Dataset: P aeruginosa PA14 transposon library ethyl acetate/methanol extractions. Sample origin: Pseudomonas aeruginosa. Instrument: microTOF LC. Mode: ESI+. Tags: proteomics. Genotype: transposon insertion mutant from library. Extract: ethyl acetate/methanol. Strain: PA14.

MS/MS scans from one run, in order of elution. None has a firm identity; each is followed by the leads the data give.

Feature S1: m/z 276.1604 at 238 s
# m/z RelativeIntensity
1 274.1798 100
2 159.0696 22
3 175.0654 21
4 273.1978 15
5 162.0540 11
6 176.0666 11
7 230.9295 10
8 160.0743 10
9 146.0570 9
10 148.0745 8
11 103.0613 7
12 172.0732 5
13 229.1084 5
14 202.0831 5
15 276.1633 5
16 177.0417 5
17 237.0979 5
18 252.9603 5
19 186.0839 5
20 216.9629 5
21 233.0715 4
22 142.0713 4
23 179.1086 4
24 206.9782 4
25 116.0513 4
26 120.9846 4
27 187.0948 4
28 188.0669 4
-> Composition C16H22NO3+; not identified further. This scan alone may not settle the call. Much of the strong signal is not assigned to this ion.

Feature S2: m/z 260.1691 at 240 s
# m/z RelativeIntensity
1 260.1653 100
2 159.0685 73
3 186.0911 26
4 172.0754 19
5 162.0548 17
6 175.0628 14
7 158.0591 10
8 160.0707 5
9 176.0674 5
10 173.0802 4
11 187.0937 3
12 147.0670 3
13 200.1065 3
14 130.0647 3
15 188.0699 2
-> Likely calcium adduct ion: CaC15H26N+.

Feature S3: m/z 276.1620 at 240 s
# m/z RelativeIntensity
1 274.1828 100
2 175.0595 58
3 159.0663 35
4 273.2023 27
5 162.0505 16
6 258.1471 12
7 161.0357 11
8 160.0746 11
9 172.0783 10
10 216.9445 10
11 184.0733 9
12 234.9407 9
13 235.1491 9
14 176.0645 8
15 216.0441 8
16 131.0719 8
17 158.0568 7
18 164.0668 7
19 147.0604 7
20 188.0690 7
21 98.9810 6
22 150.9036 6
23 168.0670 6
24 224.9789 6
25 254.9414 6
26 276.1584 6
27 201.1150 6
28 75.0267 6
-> Tentative composition C16H22NO3+. This scan alone may not settle the call. Much of the strong signal is not assigned to this ion.

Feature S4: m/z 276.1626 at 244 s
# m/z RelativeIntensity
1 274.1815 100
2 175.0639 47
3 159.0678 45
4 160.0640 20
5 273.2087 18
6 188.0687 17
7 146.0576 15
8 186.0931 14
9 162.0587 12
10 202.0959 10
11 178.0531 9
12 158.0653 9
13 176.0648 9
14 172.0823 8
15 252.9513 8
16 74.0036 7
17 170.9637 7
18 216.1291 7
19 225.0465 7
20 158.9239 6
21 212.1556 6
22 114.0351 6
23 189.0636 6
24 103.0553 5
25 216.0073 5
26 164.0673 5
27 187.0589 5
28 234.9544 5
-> Tentative composition C16H22NO3+. This scan alone may not settle the call. Much of the strong signal is not assigned to this ion.

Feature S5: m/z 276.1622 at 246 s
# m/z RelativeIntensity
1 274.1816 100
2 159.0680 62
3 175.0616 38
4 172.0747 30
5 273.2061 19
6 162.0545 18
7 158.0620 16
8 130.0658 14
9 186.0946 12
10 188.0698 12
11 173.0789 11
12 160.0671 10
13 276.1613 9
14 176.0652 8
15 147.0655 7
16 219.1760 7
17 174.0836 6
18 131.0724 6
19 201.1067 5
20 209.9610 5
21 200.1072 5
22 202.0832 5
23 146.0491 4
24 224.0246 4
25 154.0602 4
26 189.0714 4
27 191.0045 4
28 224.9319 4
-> C16H22NO3+; most likely C16H21NO3 as [M+H]+. No structure assigned. This scan alone may not settle the call.
Annotated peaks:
- 276.1613 = C16H22NO3+ (precursor)
- 200.1072 = C13H14NO+
- 188.0698 = C11H10NO2+
- 172.0747 = C11H10NO+
- 162.0545 = C9H8NO2+
- 130.0658 = C9H8N+

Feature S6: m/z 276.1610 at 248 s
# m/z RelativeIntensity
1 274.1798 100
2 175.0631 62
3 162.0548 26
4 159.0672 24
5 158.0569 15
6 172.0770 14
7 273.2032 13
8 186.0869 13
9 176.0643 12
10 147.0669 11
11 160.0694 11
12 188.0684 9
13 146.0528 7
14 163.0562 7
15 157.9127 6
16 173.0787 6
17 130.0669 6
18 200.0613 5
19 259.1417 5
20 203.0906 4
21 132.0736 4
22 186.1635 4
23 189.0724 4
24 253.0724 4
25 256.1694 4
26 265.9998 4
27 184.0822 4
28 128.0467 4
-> Tentative composition C16H22NO3+. This scan alone may not settle the call. Much of the strong signal is not assigned to this ion.

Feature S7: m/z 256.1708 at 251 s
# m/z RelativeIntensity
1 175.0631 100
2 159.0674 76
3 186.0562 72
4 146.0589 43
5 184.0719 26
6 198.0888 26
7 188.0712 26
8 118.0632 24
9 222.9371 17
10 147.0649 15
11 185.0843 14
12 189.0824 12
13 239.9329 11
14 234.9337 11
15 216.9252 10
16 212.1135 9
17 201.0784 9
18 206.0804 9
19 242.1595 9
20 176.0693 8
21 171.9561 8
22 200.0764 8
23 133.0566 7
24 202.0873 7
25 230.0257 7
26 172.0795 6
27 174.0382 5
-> Likely calcium adduct ion: CaC13H28O2+.

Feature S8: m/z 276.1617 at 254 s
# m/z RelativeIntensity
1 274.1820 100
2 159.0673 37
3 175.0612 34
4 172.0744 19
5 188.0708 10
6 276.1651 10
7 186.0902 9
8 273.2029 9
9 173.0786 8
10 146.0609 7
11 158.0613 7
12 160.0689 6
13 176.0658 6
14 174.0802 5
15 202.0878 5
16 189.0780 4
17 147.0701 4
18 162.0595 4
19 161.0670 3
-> Tentative composition C16H22NO3+. This scan alone may not settle the call.

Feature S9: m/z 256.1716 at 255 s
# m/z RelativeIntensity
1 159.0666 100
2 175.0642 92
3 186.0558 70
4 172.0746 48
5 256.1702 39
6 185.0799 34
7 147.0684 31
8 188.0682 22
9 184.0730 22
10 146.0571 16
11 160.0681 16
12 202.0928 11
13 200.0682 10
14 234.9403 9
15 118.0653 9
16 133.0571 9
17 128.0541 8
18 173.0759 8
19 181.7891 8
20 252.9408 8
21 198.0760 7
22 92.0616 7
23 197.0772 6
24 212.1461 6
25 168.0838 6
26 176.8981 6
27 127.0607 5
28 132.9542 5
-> Tentative composition C17H22NO+. This scan alone may not settle the call. Much of the strong signal is not assigned to this ion.

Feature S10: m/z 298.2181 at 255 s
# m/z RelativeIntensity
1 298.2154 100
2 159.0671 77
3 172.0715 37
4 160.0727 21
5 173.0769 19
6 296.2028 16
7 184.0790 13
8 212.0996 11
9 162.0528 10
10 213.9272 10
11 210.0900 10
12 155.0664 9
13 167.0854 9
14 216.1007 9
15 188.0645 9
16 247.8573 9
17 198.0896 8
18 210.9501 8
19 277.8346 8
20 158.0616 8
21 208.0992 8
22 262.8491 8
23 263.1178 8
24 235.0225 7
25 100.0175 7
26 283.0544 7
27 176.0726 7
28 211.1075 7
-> [M+H]+ of C20H27NO; a weak lead is CCCCCCCCC=CCc1cc(=O)c2ccccc2[nH]1 or something close to it.

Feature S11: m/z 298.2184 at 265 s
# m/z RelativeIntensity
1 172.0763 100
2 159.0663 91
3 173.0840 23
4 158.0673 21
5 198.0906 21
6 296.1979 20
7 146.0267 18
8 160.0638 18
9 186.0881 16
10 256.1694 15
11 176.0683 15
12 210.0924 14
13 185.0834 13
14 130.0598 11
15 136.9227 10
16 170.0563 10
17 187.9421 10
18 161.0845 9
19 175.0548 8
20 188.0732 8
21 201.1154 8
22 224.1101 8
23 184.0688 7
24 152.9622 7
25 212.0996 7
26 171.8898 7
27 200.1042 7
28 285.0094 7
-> C20H28NO+; most likely C20H27NO as [M+H]+. No structure assigned. Likely class: Quinolines and derivatives.
Annotated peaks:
- 256.1694 = C17H22NO+
- 198.0906 = C13H12NO+
- 172.0763 = C11H10NO+

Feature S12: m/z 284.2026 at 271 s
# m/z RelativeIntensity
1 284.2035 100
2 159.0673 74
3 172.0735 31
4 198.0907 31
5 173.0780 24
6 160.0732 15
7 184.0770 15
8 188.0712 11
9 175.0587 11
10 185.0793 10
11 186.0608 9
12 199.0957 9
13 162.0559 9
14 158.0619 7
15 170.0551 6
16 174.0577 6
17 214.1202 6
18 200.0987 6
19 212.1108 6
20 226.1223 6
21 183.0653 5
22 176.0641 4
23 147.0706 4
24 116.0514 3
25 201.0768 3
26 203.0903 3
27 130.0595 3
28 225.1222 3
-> C19H26NO+; most likely C19H25NO as [M+H]+. No structure assigned.

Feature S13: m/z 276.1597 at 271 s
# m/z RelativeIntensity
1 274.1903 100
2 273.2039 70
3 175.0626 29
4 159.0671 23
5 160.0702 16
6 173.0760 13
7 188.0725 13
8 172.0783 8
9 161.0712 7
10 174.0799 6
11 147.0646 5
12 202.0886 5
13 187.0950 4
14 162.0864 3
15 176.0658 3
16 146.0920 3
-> Tentative composition C16H22NO3+. This scan alone may not settle the call. Much of the strong signal is not assigned to this ion.

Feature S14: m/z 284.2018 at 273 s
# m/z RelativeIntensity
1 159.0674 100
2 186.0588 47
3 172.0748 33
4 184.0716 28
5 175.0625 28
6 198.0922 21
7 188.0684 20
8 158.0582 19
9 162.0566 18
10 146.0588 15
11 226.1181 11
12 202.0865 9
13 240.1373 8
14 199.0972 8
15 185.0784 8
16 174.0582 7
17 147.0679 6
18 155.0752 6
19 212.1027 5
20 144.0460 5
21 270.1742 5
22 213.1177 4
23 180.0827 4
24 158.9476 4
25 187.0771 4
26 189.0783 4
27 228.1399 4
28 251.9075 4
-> C19H26NO+; most likely C19H25NO as [M+H]+. No structure assigned. Likely class: Quinolines and derivatives.
Annotated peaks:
- 240.1373 = C16H18NO+
- 198.0922 = C13H12NO+
- 172.0748 = C11H10NO+
- 158.0582 = C10H8NO+
- 146.0588 = C9H8NO+
- 144.0460 = C9H6NO+
Ranked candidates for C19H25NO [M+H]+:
- CCCCCCCCC=Cc1cc(=O)c2ccccc2[nH]1 (in silico) 0.15
- 3-methyl-2-[(E)-non-1-enyl]-1H-quinolin-4-one, CCCCCCCC=Cc1[nH]c2ccccc2c(=O)c1C 0.03
- none of these 0.82

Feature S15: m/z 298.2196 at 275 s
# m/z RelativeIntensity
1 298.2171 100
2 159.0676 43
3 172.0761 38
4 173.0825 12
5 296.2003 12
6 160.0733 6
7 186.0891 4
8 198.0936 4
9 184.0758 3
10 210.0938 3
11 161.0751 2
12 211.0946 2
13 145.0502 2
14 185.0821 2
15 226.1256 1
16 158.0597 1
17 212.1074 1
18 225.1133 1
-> [M+H]+ of C20H27NO; a weak lead is CCCCCCCCC=CCc1cc(=O)c2ccccc2[nH]1 or something close to it.
Annotated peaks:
- 298.2171 = C20H28NO+ (precursor)
- 198.0936 = C13H12NO+
- 186.0891 = C12H12NO+
- 184.0758 = C12H10NO+
- 172.0761 = C11H10NO+
Ranked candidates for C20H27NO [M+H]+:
- CCCCCCCCC=CCc1cc(=O)c2ccccc2[nH]1 0.52
- 2-[(E)-dec-1-enyl]-1-methylquinolin-4-one, CCCCCCCCC=Cc1cc(=O)c2ccccc2n1C 0.06
- 2-octyl-1-prop-1-enylquinolin-4-one, CC=Cn1c(CCCCCCCC)cc(=O)c2ccccc21 0.04
- none of these 0.38

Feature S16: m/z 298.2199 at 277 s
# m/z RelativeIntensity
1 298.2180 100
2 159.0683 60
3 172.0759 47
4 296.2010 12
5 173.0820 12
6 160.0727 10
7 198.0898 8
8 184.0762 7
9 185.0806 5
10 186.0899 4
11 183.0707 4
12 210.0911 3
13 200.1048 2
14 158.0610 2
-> [M+H]+ of C20H27NO; a weak lead is CCCCCCCCC=CCc1cc(=O)c2ccccc2[nH]1 or something close to it. Likely class: Quinolines and derivatives.
Annotated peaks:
- 298.2180 = C20H28NO+ (precursor)
- 198.0898 = C13H12NO+
- 186.0899 = C12H12NO+
- 184.0762 = C12H10NO+
- 172.0759 = C11H10NO+
Ranked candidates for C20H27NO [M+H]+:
- CCCCCCCCC=CCc1cc(=O)c2ccccc2[nH]1 0.52
- 2-[(E)-dec-1-enyl]-1-methylquinolin-4-one, CCCCCCCCC=Cc1cc(=O)c2ccccc2n1C 0.06
- 2-octyl-1-prop-1-enylquinolin-4-one, CC=Cn1c(CCCCCCCC)cc(=O)c2ccccc21 0.04
- none of these 0.38

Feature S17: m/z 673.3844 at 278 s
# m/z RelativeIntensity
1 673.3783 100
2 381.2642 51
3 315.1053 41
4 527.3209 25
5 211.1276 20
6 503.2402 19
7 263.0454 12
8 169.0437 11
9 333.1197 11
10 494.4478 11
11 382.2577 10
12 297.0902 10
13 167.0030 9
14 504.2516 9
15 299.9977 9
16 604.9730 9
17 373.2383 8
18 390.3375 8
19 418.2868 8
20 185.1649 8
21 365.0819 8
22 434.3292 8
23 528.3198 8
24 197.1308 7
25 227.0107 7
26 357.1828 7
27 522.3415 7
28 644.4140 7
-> Tentative composition C32H58NaO13+. This scan alone may not settle the call.
Annotated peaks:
- 673.3783 = C32H58NaO13+ (precursor)
- 503.2402 = C22H40NaO11+
- 373.2383 = C21H34NaO4+
- 333.1197 = C14H21O9+
Ranked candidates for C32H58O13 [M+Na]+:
- Rha-Rha-C10-C10, CCCCCCCC(CC(=O)O)OC(=O)CC(CCCCCCC)OC1OC(C)C(O)C(O)C1OC1OC(C)C(O)C(O)C1O 0.31
- CCCCCCCC(CC(=O)O)OC(=O)CC(CCCCCCC)OC1OC(C)C(O)C(OC2OC(C)C(O)C(O)C2O)C1O 0.12
- CCCCCCCC(CC(=O)O)OC(=O)CC(CCCCCCC)OC1(OC2OC(C)C(O)C(O)C2O)COC(C)C(O)C1O 0.06
- CCCCCC(C)C(CC(=O)O)OC(=O)CC(OC1OC(C)C(O)C(O)C1OC1OC(C)C(O)C(O)C1O)C(C)CCCCC 0.04
- none of these 0.47

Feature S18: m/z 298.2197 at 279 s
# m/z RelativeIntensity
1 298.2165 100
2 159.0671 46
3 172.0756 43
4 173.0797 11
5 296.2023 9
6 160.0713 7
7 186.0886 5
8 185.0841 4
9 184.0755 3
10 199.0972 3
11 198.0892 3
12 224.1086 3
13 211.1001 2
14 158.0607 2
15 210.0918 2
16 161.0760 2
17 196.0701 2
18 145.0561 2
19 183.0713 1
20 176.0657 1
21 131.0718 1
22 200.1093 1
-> [M+H]+ of C20H27NO; a weak lead is CCCCCCCCC=CCc1cc(=O)c2ccccc2[nH]1 or something close to it.
Annotated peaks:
- 298.2165 = C20H28NO+ (precursor)
- 198.0892 = C13H12NO+
- 184.0755 = C12H10NO+
- 172.0756 = C11H10NO+
- 158.0607 = C10H8NO+
Ranked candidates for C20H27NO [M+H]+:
- CCCCCCCCC=CCc1cc(=O)c2ccccc2[nH]1 0.51
- 2-[(E)-dec-1-enyl]-1-methylquinolin-4-one, CCCCCCCCC=Cc1cc(=O)c2ccccc2n1C 0.06
- 2-octyl-1-prop-1-enylquinolin-4-one, CC=Cn1c(CCCCCCCC)cc(=O)c2ccccc21 0.04
- none of these 0.39

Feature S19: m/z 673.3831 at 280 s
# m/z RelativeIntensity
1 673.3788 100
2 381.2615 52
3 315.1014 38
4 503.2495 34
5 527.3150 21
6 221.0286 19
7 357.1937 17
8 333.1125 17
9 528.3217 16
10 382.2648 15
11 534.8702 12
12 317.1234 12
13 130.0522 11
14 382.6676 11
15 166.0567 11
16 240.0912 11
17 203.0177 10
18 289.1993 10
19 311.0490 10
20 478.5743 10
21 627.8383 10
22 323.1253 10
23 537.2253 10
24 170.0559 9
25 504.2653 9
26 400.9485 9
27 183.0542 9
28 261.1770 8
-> Tentative composition C32H58NaO13+. This scan alone may not settle the call.
Annotated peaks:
- 673.3788 = C32H58NaO13+ (precursor)
- 527.3150 = C26H48NaO9+
- 357.1937 = C18H29O7+
- 289.1993 = C15H29O5+
Ranked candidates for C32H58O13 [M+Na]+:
- Rha-Rha-C10-C10, CCCCCCCC(CC(=O)O)OC(=O)CC(CCCCCCC)OC1OC(C)C(O)C(O)C1OC1OC(C)C(O)C(O)C1O 0.31
- CCCCCCCC(CC(=O)O)OC(=O)CC(CCCCCCC)OC1OC(C)C(O)C(OC2OC(C)C(O)C(O)C2O)C1O 0.12
- CCCCCCCC(CC(=O)O)OC(=O)CC(CCCCCCC)OC1(OC2OC(C)C(O)C(O)C2O)COC(C)C(O)C1O 0.06
- CCCCCC(C)C(CC(=O)O)OC(=O)CC(OC1OC(C)C(O)C(O)C1OC1OC(C)C(O)C(O)C1O)C(C)CCCCC 0.04
- none of these 0.47
